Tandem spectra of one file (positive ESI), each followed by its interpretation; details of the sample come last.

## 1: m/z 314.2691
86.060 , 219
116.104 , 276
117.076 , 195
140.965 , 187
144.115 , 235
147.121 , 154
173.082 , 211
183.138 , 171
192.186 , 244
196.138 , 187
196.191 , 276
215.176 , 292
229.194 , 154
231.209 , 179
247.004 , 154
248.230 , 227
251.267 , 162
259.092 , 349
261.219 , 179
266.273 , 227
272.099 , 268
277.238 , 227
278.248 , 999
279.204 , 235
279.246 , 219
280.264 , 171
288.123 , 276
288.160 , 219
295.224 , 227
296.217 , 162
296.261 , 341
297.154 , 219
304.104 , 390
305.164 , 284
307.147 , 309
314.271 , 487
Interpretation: Ion formula C18H36NO3+; adduct and structure open. Much of the strong signal is not assigned to this ion. It comes off at 270 s.

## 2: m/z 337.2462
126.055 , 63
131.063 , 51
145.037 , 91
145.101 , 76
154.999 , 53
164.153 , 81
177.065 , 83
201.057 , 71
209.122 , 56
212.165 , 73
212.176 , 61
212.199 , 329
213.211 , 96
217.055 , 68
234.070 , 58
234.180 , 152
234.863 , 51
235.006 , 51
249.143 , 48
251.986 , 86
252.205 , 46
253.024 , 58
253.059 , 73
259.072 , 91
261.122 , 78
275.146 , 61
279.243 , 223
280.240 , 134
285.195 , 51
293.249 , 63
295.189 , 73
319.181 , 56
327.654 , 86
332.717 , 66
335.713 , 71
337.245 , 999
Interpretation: [M+Na]+ of C17H34N2O3; best candidate, uncertain: 2-[3-(decanoylamino)propyl-dimethylazaniumyl]acetate, CCCCCCCCCC(=O)NCCC[N+](C)(C)CC(=O)[O-]. This ion alone may not settle the call. It comes off at 241 s.
Peaks:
  337.245 C17H34N2NaO3+ precursor
  234.180 C13H25NNaO+
  212.199 C13H26NO+
  145.101 C11H13+
  126.055 C6H8NO2+

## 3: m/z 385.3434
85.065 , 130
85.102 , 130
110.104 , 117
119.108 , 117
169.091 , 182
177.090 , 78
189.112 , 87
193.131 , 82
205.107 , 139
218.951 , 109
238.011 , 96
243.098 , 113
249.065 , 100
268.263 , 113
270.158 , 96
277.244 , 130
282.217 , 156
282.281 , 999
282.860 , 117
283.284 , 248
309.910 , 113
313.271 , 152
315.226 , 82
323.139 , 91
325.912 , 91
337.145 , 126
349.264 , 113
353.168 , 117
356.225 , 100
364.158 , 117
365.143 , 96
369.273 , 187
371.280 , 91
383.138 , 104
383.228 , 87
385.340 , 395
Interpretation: By mass alone: 119.108 C6H15O2+, 85.102 C6H13+. Formula candidates: C22H45N2O3+ 0.25. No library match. It comes off at 333 s.

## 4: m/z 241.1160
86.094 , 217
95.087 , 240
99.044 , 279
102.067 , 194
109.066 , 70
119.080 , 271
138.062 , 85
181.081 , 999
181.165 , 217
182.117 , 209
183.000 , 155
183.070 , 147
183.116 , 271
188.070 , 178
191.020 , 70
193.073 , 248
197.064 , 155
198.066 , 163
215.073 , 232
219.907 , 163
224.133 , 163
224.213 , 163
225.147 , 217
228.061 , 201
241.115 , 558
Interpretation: By mass alone: 119.080 C4H11N2O2+. No formula scored well. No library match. It comes off at 130 s.

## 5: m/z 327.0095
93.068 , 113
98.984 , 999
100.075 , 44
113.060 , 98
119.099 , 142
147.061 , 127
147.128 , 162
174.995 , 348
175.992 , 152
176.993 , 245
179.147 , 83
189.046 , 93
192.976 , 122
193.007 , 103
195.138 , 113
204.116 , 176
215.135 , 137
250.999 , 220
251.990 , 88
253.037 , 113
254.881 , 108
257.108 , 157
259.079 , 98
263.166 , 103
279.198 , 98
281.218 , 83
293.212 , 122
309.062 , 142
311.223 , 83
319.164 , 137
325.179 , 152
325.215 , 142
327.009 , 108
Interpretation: Tentative composition C9H19Cl3O4P+. It comes off at 294 s.

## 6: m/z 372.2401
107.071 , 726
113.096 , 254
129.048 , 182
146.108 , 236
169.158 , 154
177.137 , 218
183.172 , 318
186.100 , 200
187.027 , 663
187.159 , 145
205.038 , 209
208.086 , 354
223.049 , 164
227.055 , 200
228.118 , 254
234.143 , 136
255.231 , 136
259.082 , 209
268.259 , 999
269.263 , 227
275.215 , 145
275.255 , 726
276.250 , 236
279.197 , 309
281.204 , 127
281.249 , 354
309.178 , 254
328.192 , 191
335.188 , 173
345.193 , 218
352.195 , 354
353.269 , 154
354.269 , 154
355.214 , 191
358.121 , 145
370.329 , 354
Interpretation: Tentative composition C16H38NO6S+. This ion alone may not settle the call. It comes off at 355 s.

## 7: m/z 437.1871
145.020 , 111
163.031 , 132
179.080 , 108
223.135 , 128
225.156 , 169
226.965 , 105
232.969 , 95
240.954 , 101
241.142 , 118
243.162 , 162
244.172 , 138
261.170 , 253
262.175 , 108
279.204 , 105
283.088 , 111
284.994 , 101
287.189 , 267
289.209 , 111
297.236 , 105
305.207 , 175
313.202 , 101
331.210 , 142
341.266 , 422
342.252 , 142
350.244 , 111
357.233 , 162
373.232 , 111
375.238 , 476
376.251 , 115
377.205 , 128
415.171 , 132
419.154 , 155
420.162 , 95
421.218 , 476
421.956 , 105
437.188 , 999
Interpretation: Precursor loses NH3 to 420.162, SO3 to 357.233. No formula scored well. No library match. It comes off at 358 s.

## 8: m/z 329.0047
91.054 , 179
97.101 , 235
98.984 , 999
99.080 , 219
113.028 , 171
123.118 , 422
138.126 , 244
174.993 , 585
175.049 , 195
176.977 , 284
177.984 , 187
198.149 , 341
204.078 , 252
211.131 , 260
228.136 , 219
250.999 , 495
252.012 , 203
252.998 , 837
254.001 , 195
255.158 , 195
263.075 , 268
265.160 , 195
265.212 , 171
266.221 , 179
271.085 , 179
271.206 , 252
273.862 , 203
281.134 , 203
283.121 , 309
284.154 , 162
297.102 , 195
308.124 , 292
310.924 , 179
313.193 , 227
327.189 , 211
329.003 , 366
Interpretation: By mass alone: 123.118 C9H15+, 97.101 C7H13+. No formula scored well. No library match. It comes off at 296 s.

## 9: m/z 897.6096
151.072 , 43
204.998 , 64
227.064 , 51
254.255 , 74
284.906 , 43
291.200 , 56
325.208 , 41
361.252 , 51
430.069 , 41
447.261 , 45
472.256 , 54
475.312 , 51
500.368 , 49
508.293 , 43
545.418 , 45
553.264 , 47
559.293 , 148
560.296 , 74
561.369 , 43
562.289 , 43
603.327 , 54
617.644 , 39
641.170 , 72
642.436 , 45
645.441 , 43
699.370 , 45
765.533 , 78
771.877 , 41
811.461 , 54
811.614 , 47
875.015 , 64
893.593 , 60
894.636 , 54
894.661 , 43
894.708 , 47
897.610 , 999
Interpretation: Precursor loses C3H2O3 to 811.614. No formula scored well. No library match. It comes off at 432 s.

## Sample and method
Species: Homo sapiens
Mass spectrometer: maXis
Run details: time: Week 7; clinical group: healthy; method: reverse phase C18, positive ESI, Maxis Impact II; material: skin swab, lower back
Project: Lululemon clothes study
